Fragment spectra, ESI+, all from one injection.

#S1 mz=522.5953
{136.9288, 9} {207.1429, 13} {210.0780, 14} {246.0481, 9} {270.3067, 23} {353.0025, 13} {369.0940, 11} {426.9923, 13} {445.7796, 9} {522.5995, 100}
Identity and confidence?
Ion formula probably C36H76N+. A better scan would help confirm this. It comes off at 238 s.

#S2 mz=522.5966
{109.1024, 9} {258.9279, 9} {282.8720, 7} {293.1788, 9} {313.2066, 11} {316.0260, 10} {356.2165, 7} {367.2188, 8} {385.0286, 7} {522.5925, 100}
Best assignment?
Ion formula probably C36H76N+. It comes off at 245 s.

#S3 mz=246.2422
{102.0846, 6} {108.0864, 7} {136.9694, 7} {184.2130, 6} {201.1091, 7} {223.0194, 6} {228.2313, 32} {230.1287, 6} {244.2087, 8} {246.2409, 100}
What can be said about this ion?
Likely formula C14H31NO2 ([M+H]+, ion C14H32NO2+). It comes off at 254 s.

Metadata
MS platform: maXis
Method: reverse phase C18, ESI positive, maXis Q-TOF
Run type: blank
Title: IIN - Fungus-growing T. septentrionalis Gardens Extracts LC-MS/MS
Tags: Trachymyrmex septentrionalis, Fungus-growing ants
